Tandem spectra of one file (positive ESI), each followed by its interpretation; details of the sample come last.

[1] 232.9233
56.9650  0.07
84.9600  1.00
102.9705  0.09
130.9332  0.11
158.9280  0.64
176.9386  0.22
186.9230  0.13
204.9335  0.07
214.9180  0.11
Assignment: Reads as inorganic or metal-containing ion. Estimated probability 0.80. The spectrum may be mixed. Retention time: 0.7 min. Energy setting: 35.

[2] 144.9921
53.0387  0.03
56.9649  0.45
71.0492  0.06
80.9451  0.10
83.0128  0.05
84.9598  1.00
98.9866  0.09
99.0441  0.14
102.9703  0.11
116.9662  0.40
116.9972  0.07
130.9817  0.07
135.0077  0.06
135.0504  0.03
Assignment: No annotation. Retention time: 0.7 min. Energy setting: 35.

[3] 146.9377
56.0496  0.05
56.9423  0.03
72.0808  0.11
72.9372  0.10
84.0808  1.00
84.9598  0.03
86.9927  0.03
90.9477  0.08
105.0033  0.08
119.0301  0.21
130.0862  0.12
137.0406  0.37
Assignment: Unknown. Retention time: 0.7 min. Energy setting: 35.

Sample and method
MS platform: Thermo Orbitrap ID-X tribrid
Study design: Plasma metabolomics of adult COVID-19 patients to find metabolite changes linked to disease severity (non-severe outpatients versus severe hospitalized patients).
Sample metadata: run type: pooled QC; material: Blood (plasma); chromatography: Reversed phase; Thermo Accucore C18 (100 2.1mm, 2.6um)
Dataset: Metabolomics of COVID patients
Accession: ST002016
